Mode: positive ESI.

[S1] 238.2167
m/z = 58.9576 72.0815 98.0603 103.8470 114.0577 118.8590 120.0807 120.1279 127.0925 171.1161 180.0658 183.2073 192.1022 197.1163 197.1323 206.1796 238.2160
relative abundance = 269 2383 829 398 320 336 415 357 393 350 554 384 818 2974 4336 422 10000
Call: Tentative composition C15H28NO+. Elutes at 77.3 min.

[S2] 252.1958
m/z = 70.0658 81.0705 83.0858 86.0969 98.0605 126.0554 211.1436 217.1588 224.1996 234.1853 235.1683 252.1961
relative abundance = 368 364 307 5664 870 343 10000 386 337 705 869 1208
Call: Ion formula C15H26NO2+; adduct and structure open. Some main peaks are unassigned, so the spectrum may be mixed. Elutes at 72.6 min.

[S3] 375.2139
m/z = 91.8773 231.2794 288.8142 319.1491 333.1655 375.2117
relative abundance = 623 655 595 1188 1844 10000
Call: Tentative composition C20H32NaO5+. Elutes at 76.0 min.
Fragment ions: 319.1491 C16H24NaO5+; 333.1655 C17H26NaO5+; 375.2117 precursor

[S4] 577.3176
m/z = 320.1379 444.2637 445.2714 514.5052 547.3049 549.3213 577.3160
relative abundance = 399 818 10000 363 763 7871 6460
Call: Losses from the precursor: CO to 549.3213, C5H8O4 to 445.2714. Candidate ion formulas, none certain: C35H45O7+ 0.58. The first would be C35H44O7 as [M+H]+. Under C35H45O7+: main product ions: 549.3213 C34H45O6+, 547.3049 C34H43O6+, 445.2714 C30H37O3+. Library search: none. Elutes at 73.6 min.

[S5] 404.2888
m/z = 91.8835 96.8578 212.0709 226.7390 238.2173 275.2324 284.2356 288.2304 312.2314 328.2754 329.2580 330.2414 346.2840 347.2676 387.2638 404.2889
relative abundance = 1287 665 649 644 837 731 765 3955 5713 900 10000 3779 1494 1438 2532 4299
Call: Losses from the precursor: NH3 to 387.2638, C2H5NO2 to 329.2580. Candidate ion formulas, none certain: C23H38N3O3+ 0.68; C21H39N3NaO3+ 0.32. The first would be C23H37N3O3 as [M+H]+. Under C23H38N3O3+: assigned ions: 387.2638 C23H35N2O3+, 347.2676 C21H35N2O2+, 346.2840 C21H36N3O+, 330.2414 C21H32NO2+, 329.2580 C21H33N2O+, 328.2754 C21H34N3+, 312.2314 C21H30NO+, 288.2304 C19H30NO+, 284.2356 C20H30N+, 275.2324 C14H31N2O3+, 238.2173 C15H28NO+, 212.0709 C13H10NO2+. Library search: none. Elutes at 75.1 min.

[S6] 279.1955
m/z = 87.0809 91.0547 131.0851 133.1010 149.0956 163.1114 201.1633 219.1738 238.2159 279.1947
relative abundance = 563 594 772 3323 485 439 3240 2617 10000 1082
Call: Likely formula C17H26O3 ([M+H]+, ion C17H27O3+). Elutes at 73.8 min.

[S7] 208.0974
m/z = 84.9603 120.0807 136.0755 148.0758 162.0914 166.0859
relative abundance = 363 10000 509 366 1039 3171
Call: Likely N-acetylphenylalanine, CC(=O)NC(Cc1ccccc1)C(=O)O or a close isomer (C11H13NO3, [M+H]+). Likely class: Carboxylic acids and derivatives. Elutes at 77.3 min.
Candidates for C11H13NO3 [M+H]+, with the chance of each: N-acetylphenylalanine, CC(=O)NC(Cc1ccccc1)C(=O)O (46%); other (54%)
Fragment ions: 120.0807 C8H10N+; 136.0755 C8H10NO+; 162.0914 C10H12NO+; 166.0859 C9H12NO2+

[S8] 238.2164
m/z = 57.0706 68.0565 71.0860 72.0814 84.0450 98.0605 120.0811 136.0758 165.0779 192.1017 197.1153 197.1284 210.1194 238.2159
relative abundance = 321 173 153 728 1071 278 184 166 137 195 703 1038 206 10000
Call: Tentative composition C15H28NO+. Elutes at 74.5 min.
Fragment ions: 57.0706 C4H9+; 71.0860 C5H11+; 72.0814 C4H10N+; 84.0450 C4H6NO+; 98.0605 C5H8NO+; 120.0811 C8H10N+; 238.2159 precursor

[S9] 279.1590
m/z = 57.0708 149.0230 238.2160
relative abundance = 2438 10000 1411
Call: [M+H]+ of C16H22O4; a weak lead is Dibutyl phthalate, CCCCOC(=O)c1ccccc1C(=O)OCCCC or something close to it. Likely class: Benzene and substituted derivatives. Elutes at 76.0 min.
Candidates for C16H22O4 [M+H]+, with the chance of each: Dibutyl phthalate, CCCCOC(=O)c1ccccc1C(=O)OCCCC (52%); Diisobutyl phthalate, CC(C)COC(=O)c1ccccc1C(=O)OCC(C)C (15%); other (33%)
Fragment ions: 57.0708 C4H9+; 149.0230 C8H5O3+

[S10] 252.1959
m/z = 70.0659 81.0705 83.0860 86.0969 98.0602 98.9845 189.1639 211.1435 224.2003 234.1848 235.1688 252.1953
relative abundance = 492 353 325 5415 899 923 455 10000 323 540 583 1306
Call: Ion formula C15H26NO2+; adduct and structure open. Some main peaks are unassigned, so the spectrum may be mixed. Elutes at 73.8 min.

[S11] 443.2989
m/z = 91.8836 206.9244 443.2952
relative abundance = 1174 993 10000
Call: Tentative composition C22H44NaO7+. This ion alone may not settle the call. Elutes at 77.4 min.

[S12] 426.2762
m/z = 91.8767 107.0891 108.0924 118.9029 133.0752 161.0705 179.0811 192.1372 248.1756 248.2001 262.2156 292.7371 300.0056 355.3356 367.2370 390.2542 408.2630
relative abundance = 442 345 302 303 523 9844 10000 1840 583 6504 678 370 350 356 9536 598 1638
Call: Losses from the precursor: H2O to 408.2630. Candidate ion formulas, none certain: C25H36N3O3+ 0.53. The first would be C25H35N3O3 as [M+H]+. Under C25H36N3O3+: peaks explained: 408.2630 C25H34N3O2+, 390.2542 C25H32N3O+, 367.2370 C23H31N2O2+, 262.2156 C17H28NO+, 248.2001 C16H26NO+, 248.1756 C14H22N3O+, 192.1372 C12H18NO+, 179.0811 C9H11N2O2+, 161.0705 C9H9N2O+, 133.0752 C8H9N2+. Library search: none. Elutes at 76.5 min.

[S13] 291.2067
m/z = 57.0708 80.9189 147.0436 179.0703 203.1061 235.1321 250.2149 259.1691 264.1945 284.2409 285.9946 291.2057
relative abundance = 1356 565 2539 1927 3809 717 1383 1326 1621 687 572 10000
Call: Losses from the precursor: HCN to 264.1945. By mass alone: 57.0708 C4H9+. No formula scored well. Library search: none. Elutes at 77.2 min.

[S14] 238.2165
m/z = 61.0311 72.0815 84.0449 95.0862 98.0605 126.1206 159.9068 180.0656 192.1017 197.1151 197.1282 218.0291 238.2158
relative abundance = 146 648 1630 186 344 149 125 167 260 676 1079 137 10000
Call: Tentative composition C15H28NO+. Elutes at 72.9 min.
Fragment ions: 72.0815 C4H10N+; 84.0449 C4H6NO+; 95.0862 C7H11+; 98.0605 C5H8NO+; 238.2158 precursor

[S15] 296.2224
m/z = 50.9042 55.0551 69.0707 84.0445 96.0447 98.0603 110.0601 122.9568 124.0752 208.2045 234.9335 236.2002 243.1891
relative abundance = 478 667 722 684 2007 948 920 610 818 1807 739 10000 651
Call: Likely formula C17H29NO3 ([M+H]+, ion C17H30NO3+). Elutes at 76.6 min.
Fragment ions: 55.0551 C4H7+; 69.0707 C5H9+; 84.0445 C4H6NO+; 96.0447 C5H6NO+; 98.0603 C5H8NO+; 110.0601 C6H8NO+; 124.0752 C7H10NO+; 208.2045 C14H26N+; 236.2002 C15H26NO+

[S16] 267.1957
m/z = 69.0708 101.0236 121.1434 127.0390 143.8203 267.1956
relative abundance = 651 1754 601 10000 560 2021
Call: Tentative composition C16H27O3+. Elutes at 77.5 min.
Fragment ions: 69.0708 C5H9+; 101.0236 C4H5O3+; 127.0390 C6H7O3+; 267.1956 precursor

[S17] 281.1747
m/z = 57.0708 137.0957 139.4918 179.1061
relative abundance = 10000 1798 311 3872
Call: Likely formula C16H24O4 ([M+H]+, ion C16H25O4+). Elutes at 72.8 min.
Candidates for C16H24O4 [M+H]+, with the chance of each: CCC(C)C(=O)OC12CC3CC(C)(CC(C1)C(=O)O3)C2 (10%); other (90%)
Fragment ions: 57.0708 C4H9+; 137.0957 C9H13O+; 179.1061 C11H15O2+

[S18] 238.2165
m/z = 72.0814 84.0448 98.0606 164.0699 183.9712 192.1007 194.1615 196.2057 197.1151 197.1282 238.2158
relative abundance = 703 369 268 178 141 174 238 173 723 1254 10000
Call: Tentative composition C15H28NO+. Elutes at 73.7 min.

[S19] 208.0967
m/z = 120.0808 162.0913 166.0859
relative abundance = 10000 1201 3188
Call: Likely N-acetylphenylalanine, CC(=O)NC(Cc1ccccc1)C(=O)O or a close isomer (C11H13NO3, [M+H]+). Likely class: Carboxylic acids and derivatives. Elutes at 75.2 min.
Candidates for C11H13NO3 [M+H]+, with the chance of each: N-acetylphenylalanine, CC(=O)NC(Cc1ccccc1)C(=O)O (46%); other (54%)
Fragment ions: 120.0808 C8H10N+; 162.0913 C10H12NO+; 166.0859 C9H12NO2+

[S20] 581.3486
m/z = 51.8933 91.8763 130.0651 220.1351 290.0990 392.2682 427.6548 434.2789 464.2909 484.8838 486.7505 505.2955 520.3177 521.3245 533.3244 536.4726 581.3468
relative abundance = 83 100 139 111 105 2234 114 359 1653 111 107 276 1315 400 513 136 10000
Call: Losses from the precursor: C2H4O2 to 521.3245. By mass alone: 130.0651 C9H8N+. No formula scored well. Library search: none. Elutes at 73.0 min.

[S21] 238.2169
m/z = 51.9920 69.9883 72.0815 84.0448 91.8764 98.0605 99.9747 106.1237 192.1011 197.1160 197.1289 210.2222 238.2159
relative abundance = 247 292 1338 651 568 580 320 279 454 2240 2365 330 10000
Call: Tentative composition C15H28NO+. Elutes at 77.0 min.

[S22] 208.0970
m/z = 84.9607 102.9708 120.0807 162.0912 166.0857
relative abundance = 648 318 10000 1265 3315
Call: Tentatively N-acetylphenylalanine, CC(=O)NC(Cc1ccccc1)C(=O)O (C11H13NO3, [M+H]+). Likely class: Carboxylic acids and derivatives. Elutes at 73.1 min.
Candidates for C11H13NO3 [M+H]+, with the chance of each: N-acetylphenylalanine, CC(=O)NC(Cc1ccccc1)C(=O)O (61%); other (39%)
Fragment ions: 120.0807 C8H10N+; 162.0912 C10H12NO+; 166.0857 C9H12NO2+

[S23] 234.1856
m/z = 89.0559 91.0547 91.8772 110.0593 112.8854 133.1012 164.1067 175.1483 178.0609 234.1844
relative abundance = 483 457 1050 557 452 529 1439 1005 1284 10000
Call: Likely formula C15H23NO ([M+H]+, ion C15H24NO+). Elutes at 73.6 min.
Fragment ions: 91.0547 C7H7+; 110.0593 C6H8NO+; 133.1012 C10H13+; 164.1067 C10H14NO+; 175.1483 C13H19+; 234.1844 precursor

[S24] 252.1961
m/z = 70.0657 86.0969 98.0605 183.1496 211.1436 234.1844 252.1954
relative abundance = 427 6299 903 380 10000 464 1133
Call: Ion formula C15H26NO2+; adduct and structure open. Some main peaks are unassigned, so the spectrum may be mixed. Elutes at 76.7 min.

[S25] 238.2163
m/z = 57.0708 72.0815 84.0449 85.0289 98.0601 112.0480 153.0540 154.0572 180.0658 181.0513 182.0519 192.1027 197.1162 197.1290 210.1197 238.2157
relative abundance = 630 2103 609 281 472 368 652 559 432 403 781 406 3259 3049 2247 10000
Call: Tentative composition C15H28NO+. Elutes at 75.2 min.

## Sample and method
Sample origin: Streptomyces coelicolor
Mass spectrometer: Diones UltiMate 3000
Preparation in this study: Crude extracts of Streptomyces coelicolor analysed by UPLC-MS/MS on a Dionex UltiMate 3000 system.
Data set: Streptomyces data August 2019
Repository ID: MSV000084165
